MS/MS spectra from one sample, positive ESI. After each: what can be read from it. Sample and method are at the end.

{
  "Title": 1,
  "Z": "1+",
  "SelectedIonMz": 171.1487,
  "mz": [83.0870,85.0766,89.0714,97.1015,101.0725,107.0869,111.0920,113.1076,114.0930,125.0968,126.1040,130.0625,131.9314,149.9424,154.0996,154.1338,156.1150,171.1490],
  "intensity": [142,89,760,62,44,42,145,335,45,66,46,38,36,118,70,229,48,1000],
  "ann": ["","C4H9N2+ (loss of C5H10O)","C3H9N2O+ (loss of C6H10)","C7H13+ (loss of C2H6N2O)","","C8H11+ (loss of CH8N2O)","C6H11N2+ (loss of C3H8O)","C6H13N2+ (loss of C3H6O)","","C8H13O+ (loss of CH6N2)","","","","","","","","precursor"]
}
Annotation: Ion formula probably C9H19N2O+. Retention time: 8.4 min.

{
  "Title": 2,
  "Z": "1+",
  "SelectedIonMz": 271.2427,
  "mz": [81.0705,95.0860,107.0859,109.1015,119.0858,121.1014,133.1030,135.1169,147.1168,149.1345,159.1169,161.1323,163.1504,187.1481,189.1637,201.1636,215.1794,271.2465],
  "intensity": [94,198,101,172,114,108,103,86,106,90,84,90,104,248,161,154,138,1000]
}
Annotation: Formula candidates: C20H31+ (score 0.56, explains 64%). If C20H31+: peaks explained: 215.1794 C16H23+, 201.1636 C15H21+, 189.1637 C14H21+, 187.1481 C14H19+, 161.1323 C12H17+, 159.1169 C12H15+, 147.1168 C11H15+, 135.1169 C10H15+, 121.1014 C9H13+, 119.0858 C9H11+, 109.1015 C8H13+, 107.0859 C8H11+, 95.0860 C7H11+, 81.0705 C6H9+. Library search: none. Retention time: 8.3 min.

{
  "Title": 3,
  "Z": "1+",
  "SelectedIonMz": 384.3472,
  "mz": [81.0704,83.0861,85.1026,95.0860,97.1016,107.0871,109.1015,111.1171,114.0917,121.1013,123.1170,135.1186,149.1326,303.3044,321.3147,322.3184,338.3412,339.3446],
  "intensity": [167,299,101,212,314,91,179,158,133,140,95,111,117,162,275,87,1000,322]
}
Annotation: C23H46NO3+; most likely C23H45NO3 as [M+H]+. No structure assigned. Retention time: 8.4 min.

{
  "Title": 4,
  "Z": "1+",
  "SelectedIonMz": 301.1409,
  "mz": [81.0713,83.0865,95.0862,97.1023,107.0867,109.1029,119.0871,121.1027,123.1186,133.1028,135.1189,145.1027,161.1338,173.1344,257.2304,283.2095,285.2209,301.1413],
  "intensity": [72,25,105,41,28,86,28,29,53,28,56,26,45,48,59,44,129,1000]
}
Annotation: Composition C16H22NaO4+; not identified further. Another ion of the same compound would help confirm this. Retention time: 8.3 min.

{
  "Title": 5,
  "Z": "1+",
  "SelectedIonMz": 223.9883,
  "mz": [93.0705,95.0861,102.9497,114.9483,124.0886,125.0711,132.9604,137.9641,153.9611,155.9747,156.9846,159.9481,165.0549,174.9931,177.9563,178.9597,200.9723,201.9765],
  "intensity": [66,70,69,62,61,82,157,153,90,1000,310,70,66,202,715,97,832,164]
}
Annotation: Likely inorganic or metal-containing ion. Retention time: 8.4 min.

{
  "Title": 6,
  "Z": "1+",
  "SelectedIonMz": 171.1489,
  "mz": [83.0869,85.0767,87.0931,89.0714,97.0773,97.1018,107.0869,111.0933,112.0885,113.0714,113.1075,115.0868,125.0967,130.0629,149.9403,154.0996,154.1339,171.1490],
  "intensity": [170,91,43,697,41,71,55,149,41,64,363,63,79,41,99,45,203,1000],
  "ann": ["","C4H9N2+ (loss of C5H10O)","","C3H9N2O+ (loss of C6H10)","C5H9N2+ (loss of C4H10O)","C7H13+ (loss of C2H6N2O)","C8H11+ (loss of CH8N2O)","","","C5H9N2O+ (loss of C4H10)","C6H13N2+ (loss of C3H6O)","C5H11N2O+ (loss of C4H8)","C8H13O+ (loss of CH6N2)","","","","","precursor"]
}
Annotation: C9H19N2O+; most likely C9H18N2O as [M+H]+. No structure assigned. Retention time: 8.3 min.

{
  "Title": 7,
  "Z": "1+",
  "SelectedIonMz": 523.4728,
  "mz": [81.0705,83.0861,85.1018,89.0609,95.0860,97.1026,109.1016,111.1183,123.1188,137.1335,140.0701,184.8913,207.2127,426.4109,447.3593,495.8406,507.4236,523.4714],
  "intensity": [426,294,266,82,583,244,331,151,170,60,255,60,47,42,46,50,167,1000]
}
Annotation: Formula candidates: C33H63O4+ (score 0.69, explains 44%). If right, neutral C33H62O4, [M+H]+. If C33H63O4+: assigned ions: 137.1335 C10H17+, 109.1016 C8H13+, 95.0860 C7H11+, 85.1018 C6H13+, 83.0861 C6H11+, 81.0705 C6H9+. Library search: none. Retention time: 8.4 min.

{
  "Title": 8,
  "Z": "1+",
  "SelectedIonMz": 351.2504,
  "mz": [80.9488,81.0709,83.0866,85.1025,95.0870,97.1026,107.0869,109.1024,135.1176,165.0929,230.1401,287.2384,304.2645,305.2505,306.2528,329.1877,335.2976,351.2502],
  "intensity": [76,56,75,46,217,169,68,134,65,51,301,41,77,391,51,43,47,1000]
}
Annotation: Composition C19H36NaO4+; not identified further. Another ion of the same compound would help confirm this. Retention time: 8.4 min.

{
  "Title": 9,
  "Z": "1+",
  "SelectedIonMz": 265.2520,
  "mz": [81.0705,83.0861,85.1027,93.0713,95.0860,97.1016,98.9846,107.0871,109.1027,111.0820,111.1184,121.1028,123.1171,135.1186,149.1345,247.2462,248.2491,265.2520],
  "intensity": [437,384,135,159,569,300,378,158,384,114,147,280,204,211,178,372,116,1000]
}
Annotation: Fragments with one fitting formula: 123.1171 C9H15+, 97.1016 C7H13+, 95.0860 C7H11+, 83.0861 C6H11+, 81.0705 C6H9+. Formula candidates: C18H33O+ (score 0.14, explains 32%). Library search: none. Retention time: 8.4 min.

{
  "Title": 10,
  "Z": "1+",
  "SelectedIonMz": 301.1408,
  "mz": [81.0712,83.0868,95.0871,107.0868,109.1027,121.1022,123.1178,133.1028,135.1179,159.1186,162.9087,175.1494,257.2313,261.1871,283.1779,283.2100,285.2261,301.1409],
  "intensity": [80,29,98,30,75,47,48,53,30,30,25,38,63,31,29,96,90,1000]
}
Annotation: Composition C16H22NaO4+; not identified further. Another ion of the same compound would help confirm this. Retention time: 8.4 min.

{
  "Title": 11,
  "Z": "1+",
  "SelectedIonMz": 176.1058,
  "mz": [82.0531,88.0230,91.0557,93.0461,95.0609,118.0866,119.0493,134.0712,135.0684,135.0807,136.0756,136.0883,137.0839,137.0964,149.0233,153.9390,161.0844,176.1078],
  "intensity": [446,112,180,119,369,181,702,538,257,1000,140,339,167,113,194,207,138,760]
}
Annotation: Fragments with one fitting formula: 137.0964 C9H13O+, 135.0807 C9H11O+, 134.0712 C7H8N3+. No formula scored well. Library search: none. Retention time: 8.3 min.

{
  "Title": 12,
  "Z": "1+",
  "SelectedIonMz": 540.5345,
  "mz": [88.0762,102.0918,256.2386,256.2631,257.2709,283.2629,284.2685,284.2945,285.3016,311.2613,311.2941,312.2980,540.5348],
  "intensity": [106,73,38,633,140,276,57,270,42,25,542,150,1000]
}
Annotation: Ion formula probably C34H70NO3+. This spectrum alone may not be enough to confirm it. Retention time: 8.4 min.

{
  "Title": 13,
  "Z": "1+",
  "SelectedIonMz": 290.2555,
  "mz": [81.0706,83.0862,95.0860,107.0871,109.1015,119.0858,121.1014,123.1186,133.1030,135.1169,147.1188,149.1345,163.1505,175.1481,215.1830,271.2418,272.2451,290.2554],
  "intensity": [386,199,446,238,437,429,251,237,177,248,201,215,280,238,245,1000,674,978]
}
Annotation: Composition C20H33O+; not identified further. The selected precursor is its M+1 isotope peak. Retention time: 8.3 min.

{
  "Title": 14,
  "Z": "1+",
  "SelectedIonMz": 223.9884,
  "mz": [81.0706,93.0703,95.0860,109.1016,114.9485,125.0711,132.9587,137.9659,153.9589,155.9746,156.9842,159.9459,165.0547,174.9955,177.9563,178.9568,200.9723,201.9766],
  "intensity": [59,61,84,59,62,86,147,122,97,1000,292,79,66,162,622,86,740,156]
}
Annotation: Likely inorganic or metal-containing ion. Retention time: 8.3 min.

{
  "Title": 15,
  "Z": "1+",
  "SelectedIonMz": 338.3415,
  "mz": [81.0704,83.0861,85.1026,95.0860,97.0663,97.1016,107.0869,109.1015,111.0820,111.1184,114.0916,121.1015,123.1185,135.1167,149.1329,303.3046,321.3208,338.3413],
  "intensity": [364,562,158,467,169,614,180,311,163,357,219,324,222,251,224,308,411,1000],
  "ann": ["C6H9+","C6H11+","","C7H11+","","C7H13+","","C8H13+","","","C6H12NO+","C9H13+","","C10H15+","C11H17+ (loss of C11H27NO)","C22H39+ (loss of H2O + NH3)","","precursor"]
}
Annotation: C22H44NO+; most likely C22H43NO as [M+H]+. No structure assigned. Retention time: 8.4 min.

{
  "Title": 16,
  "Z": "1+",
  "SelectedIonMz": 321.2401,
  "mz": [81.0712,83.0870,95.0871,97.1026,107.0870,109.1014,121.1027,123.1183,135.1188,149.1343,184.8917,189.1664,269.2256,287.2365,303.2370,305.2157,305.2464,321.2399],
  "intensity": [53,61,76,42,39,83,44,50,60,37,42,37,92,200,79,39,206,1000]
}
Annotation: Fragments with one fitting formula: 109.1014 C8H13+. No formula scored well. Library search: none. Retention time: 8.3 min.

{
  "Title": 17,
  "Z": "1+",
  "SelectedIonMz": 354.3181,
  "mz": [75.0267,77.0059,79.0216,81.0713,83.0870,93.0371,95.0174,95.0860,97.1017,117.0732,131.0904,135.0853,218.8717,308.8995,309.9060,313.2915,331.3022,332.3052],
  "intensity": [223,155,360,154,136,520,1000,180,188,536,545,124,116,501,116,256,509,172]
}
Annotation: Fragments with one fitting formula: 97.1017 C7H13+, 95.0860 C7H11+. No formula scored well. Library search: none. Retention time: 8.4 min.

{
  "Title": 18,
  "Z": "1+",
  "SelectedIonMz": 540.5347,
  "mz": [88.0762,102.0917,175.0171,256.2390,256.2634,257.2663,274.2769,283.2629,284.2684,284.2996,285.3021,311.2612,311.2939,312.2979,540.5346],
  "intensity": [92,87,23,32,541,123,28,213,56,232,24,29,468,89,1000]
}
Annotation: Ion formula probably C34H70NO3+. This spectrum alone may not be enough to confirm it. Retention time: 8.3 min.

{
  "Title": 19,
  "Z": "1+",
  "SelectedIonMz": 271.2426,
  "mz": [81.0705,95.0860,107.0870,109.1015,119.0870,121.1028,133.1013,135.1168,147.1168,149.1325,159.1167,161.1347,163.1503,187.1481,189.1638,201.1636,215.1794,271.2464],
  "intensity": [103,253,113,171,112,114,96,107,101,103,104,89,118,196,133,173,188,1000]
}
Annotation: Fragments with one fitting formula: 149.1325 C11H17+, 147.1168 C11H15+, 135.1168 C10H15+, 133.1013 C10H13+, 109.1015 C8H13+, 95.0860 C7H11+, 81.0705 C6H9+. No formula scored well. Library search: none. Retention time: 8.4 min.

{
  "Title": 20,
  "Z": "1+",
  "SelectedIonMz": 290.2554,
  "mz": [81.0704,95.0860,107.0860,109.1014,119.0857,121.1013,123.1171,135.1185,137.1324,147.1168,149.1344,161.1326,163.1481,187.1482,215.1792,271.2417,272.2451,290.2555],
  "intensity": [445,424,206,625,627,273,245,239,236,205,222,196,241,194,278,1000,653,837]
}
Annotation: C20H33O+; most likely C20H32O as [M+H]+. No structure assigned. The selected precursor is its M+1 isotope peak. Retention time: 8.4 min.

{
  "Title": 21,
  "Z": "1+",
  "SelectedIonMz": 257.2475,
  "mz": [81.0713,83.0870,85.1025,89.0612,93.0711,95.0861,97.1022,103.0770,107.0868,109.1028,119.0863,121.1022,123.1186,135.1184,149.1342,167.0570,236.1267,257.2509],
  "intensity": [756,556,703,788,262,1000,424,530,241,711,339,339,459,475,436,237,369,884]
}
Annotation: Composition C16H33O2+; not identified further. Retention time: 8.4 min.

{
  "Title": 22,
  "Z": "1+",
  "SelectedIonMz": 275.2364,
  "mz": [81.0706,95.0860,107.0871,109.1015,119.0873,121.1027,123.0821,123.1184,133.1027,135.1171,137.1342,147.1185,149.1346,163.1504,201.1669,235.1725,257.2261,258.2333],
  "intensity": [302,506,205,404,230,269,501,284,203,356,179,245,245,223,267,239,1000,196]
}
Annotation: Losses from the precursor: H2O to 257.2261. Fragments with one fitting formula: 135.1171 C10H15+, 109.1015 C8H13+, 95.0860 C7H11+, 81.0706 C6H9+. No formula scored well. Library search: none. Retention time: 8.3 min.

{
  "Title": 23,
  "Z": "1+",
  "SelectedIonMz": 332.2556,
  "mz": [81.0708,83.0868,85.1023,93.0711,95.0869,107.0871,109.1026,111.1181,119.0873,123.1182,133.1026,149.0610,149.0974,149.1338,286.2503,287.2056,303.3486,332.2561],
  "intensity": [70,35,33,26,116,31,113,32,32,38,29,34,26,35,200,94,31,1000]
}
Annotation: Ion formula probably C19H35NNaO2+. Another ion of the same compound would help confirm this. Retention time: 8.4 min.

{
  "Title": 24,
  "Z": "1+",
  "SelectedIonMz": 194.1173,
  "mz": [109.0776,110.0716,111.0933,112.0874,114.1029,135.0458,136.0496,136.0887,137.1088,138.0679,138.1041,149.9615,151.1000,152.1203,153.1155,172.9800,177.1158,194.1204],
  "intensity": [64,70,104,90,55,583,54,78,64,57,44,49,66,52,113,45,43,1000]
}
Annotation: Fragments with one fitting formula: 114.1029 C5H12N3+. No formula scored well. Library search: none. Retention time: 8.4 min.

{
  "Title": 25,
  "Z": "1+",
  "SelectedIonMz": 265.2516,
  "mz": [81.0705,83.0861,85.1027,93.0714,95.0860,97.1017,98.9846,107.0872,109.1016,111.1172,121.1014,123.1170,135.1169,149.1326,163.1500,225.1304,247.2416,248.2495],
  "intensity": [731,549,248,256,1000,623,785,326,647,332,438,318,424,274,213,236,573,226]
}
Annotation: Losses from the precursor: H2O to 247.2416. Fragments with one fitting formula: 149.1326 C11H17+, 135.1169 C10H15+, 123.1170 C9H15+, 121.1014 C9H13+, 111.1172 C8H15+, 109.1016 C8H13+, 97.1017 C7H13+, 95.0860 C7H11+, 83.0861 C6H11+, 81.0705 C6H9+. No formula scored well. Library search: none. Retention time: 8.3 min.

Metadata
Instrument: Q Exactive
Study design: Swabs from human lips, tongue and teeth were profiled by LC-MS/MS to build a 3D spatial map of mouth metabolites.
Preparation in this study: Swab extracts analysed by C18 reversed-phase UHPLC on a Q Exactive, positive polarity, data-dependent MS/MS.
Method: C18 RP-UHPLC, Q Exactive, positive mode
Run type: standard
Project: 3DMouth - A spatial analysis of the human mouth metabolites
